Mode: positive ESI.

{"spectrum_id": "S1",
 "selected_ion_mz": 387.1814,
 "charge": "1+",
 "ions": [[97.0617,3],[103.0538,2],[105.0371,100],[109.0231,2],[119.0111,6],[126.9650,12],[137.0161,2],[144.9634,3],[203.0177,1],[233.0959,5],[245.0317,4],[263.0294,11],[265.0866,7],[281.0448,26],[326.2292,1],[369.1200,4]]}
Best ion formula, uncertain: C22H27O6+. Some main peaks are unassigned, so the spectrum may be mixed. RT = 3.4 min

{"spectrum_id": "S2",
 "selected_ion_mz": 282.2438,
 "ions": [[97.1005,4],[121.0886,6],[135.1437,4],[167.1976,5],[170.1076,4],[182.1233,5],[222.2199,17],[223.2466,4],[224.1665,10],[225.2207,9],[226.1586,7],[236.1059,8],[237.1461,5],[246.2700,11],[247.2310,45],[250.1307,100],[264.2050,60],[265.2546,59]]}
Best ion formula, uncertain: C17H32NO2+. Some main peaks are unassigned, so the spectrum may be mixed. RT = 3.2 min

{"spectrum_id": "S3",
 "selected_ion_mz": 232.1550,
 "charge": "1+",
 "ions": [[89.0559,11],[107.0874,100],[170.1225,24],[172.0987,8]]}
Best ion formula, uncertain: C11H22NO4+. Some main peaks are unassigned, so the spectrum may be mixed. RT = 3.1 min

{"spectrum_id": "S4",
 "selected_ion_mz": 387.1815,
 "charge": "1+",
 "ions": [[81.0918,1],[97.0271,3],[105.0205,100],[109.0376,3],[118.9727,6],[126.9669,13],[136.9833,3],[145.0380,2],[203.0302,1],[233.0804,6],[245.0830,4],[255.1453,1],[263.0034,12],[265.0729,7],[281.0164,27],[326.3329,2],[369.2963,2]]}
Best ion formula, uncertain: C22H27O6+. A better scan would help confirm this. Some main peaks are unassigned, so the spectrum may be mixed. RT = 3.3 min

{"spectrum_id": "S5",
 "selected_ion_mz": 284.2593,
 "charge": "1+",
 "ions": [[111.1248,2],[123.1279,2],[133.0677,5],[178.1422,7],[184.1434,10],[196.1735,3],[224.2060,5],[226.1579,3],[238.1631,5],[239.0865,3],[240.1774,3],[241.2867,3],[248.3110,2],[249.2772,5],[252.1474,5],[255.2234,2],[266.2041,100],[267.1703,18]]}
Best ion formula, uncertain: C17H34NO2+. Some main peaks are unassigned, so the spectrum may be mixed. RT = 3.3 min

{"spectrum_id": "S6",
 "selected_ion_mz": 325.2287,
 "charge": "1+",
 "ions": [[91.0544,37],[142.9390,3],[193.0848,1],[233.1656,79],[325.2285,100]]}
[M]+ of C21H29N2O, probably Denatonium, CC[N+](CC)(CC(=O)Nc1c(C)cccc1C)Cc1ccccc1. (p = 0.70). RT = 3.2 min.
Annotated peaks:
  325.2285 C21H29N2O+ (precursor)
  233.1656 C14H21N2O+ (C7H8 lost)
  91.0544 C7H7+ benzyl/tropylium
Chance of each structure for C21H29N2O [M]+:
  0.70 Denatonium, CC[N+](CC)(CC(=O)Nc1c(C)cccc1C)Cc1ccccc1
  0.03 CCCCCCCCNC(=O)c1ccc[n+](Cc2ccccc2)c1 (in silico)
  0.27 not listed

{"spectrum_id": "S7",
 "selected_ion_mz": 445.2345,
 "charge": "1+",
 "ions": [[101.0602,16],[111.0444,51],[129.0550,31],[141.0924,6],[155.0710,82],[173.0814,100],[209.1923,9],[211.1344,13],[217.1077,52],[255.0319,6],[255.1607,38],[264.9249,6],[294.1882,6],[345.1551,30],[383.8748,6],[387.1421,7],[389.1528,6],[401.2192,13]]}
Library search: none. Ranked ion formulas (unconfirmed): C24H33N2O6+ (63% of fragment height). Low-mass fragments fit 155.0710 C8H11O3+, 129.0550 C6H9O3+, 111.0444 C6H7O2+, 101.0602 C5H9O2+. RT = 3.5 min

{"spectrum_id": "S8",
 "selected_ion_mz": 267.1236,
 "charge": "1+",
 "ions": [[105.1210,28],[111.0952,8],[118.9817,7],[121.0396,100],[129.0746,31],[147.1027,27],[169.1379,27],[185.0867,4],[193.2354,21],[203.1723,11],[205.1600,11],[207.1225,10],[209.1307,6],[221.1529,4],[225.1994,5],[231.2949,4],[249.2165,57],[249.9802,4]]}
Best ion formula, uncertain: C14H19O5+. A better scan would help confirm this. Some main peaks are unassigned, so the spectrum may be mixed. RT = 3.7 min

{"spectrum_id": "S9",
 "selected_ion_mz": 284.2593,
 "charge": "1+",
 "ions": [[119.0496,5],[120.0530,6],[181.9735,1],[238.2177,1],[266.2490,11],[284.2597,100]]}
Ion C17H34NO2+, likely [M+H]+ of C17H33NO2; structure open. (p = 0.71). RT = 3.5 min.
Annotated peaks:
  284.2597 C17H34NO2+ (precursor)
  266.2490 C17H32NO+ (H2O lost)
  238.2177 C15H28NO+ (C2H6O lost)
Chance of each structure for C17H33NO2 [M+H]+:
  0.07 C=CCCCCCCCCCNCCCCCC(=O)O (in silico)
  0.04 CCCCCCCCCCC=CCNCCCC(=O)O
  0.89 not listed

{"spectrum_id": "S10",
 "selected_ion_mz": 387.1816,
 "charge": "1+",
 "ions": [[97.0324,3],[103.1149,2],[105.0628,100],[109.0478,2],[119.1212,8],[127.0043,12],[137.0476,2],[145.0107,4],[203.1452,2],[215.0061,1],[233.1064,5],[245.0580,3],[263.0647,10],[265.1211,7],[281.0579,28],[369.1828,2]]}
Best ion formula, uncertain: C22H27O6+. This ion alone may not settle the call. Some main peaks are unassigned, so the spectrum may be mixed. RT = 3.7 min

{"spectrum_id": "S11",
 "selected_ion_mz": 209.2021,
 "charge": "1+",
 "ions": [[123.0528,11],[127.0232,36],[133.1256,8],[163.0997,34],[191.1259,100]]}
Best ion formula, uncertain: C13H25N2+. A better scan would help confirm this. Some main peaks are unassigned, so the spectrum may be mixed. RT = 3.5 min

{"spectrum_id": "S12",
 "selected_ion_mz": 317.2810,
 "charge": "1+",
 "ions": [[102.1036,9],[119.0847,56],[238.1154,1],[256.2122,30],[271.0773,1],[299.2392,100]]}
Ion formula C17H37N2O3+; adduct and structure open. A better scan would help confirm this. Some main peaks are unassigned, so the spectrum may be mixed. RT = 3.6 min

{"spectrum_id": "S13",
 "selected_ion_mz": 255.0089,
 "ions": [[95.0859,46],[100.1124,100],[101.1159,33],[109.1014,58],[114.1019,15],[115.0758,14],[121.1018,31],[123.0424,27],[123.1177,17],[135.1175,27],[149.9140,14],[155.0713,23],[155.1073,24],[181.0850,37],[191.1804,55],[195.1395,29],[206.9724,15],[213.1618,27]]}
Best ion formula, uncertain: C10H11N2S3+. A better scan would help confirm this. RT = 3.6 min

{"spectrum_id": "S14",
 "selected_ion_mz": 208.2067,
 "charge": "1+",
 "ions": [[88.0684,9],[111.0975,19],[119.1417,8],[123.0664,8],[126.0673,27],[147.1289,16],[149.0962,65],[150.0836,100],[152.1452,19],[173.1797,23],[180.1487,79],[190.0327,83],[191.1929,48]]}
Best ion formula, uncertain: C14H26N+. Some main peaks are unassigned, so the spectrum may be mixed. RT = 3.2 min

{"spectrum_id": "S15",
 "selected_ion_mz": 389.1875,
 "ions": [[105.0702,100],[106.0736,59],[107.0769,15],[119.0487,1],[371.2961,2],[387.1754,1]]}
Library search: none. Ranked ion formulas (unconfirmed): C24H25N2O3+ (71% of fragment height). The first would be C24H24N2O3 as [M+H]+. Low-mass fragments fit 105.0702 C8H9+. RT = 3.7 min

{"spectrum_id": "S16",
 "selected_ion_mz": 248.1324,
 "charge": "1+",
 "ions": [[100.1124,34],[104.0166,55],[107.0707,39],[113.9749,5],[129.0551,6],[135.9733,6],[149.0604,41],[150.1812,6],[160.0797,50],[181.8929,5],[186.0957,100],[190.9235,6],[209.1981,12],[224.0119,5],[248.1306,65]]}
Ion C11H22NO3S+, likely [M+H]+ of C11H21NO3S; structure open. (p = 0.79). RT = 3.4 min.
Annotated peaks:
  248.1306 C11H22NO3S+ (precursor)
  186.0957 C9H16NOS+ (C2H6O2 lost)
  160.0797 C7H14NOS+ (C4H8O2 lost)
  129.0551 C6H9O3+ (C5H13NS lost)
  107.0707 C4H11O3+ (C7H11NS lost)
  104.0166 C3H6NOS+ (C8H16O2 lost)
  100.1124 C6H14N+ (C5H8O3S lost)
Chance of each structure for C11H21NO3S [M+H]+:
  0.21 OCCOCCOC(=S)NC1CCCCC1 (in silico)
  0.79 not listed

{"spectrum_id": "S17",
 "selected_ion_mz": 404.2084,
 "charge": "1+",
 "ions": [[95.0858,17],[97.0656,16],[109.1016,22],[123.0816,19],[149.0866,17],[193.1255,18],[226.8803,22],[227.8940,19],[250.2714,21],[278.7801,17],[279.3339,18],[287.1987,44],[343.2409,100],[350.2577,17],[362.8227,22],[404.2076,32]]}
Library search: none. No formula scored well. Low-mass fragments fit 123.0816 C8H11O+, 109.1016 C8H13+, 97.0656 C6H9O+, 95.0858 C7H11+. RT = 3.5 min

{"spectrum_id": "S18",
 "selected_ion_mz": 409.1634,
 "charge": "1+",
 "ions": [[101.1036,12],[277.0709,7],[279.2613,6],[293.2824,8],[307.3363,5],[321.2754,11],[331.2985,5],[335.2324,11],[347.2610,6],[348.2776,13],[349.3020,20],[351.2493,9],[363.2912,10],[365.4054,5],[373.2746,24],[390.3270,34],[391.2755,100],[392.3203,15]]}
Best ion formula, uncertain: C22H26NaO6+. Some main peaks are unassigned, so the spectrum may be mixed. RT = 3.5 min

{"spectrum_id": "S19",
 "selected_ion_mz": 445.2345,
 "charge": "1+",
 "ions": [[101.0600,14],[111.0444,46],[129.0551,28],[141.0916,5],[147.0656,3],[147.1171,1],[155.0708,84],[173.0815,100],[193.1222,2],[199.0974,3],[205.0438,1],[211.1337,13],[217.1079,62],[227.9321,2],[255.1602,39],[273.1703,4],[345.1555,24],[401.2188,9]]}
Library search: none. Ranked ion formulas (unconfirmed): C24H33N2O6+ (85% of fragment height). Low-mass fragments fit 155.0708 C8H11O3+, 129.0551 C6H9O3+, 111.0444 C6H7O2+, 101.0600 C5H9O2+. RT = 3.6 min

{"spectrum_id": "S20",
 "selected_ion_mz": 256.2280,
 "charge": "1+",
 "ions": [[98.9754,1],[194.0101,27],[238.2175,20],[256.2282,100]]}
Ion formula C15H30NO2+; adduct and structure open. RT = 3.2 min

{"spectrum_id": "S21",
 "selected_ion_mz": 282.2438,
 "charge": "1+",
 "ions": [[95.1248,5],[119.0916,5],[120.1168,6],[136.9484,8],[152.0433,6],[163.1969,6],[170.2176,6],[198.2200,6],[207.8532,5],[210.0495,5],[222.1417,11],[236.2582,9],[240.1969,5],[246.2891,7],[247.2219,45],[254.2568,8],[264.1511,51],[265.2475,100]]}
Best ion formula, uncertain: C17H32NO2+. Some main peaks are unassigned, so the spectrum may be mixed. RT = 3.5 min

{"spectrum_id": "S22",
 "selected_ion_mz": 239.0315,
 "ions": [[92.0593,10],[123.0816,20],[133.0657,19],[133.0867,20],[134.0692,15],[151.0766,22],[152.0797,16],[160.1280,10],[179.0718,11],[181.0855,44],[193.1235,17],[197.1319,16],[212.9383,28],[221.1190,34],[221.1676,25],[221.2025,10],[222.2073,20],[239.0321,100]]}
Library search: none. No formula scored well. RT = 3.3 min

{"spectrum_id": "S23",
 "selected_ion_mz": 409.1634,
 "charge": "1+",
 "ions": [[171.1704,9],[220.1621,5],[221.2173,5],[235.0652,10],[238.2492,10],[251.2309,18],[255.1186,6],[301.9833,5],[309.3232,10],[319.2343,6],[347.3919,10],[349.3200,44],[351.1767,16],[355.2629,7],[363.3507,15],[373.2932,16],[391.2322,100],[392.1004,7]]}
Best ion formula, uncertain: C22H26NaO6+. RT = 3.6 min

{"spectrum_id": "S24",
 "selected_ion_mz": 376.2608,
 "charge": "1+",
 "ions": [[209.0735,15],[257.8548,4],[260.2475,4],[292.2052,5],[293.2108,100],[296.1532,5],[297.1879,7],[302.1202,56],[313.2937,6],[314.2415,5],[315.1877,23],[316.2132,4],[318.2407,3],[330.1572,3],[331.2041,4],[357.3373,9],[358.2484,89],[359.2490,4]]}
Best ion formula, uncertain: C21H34N3O3+. A better scan would help confirm this. RT = 3.7 min

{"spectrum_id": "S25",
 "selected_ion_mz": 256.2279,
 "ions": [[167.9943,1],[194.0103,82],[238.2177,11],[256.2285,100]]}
Ion formula C15H30NO2+; adduct and structure open. A better scan would help confirm this. RT = 3.4 min

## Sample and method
Source: Homo sapiens
Instrument: LTQ Orbitrap Velos
Material: cells
Treatment: mock infection
Strain: HEK293T-ACE2
Time: 24 h
Project: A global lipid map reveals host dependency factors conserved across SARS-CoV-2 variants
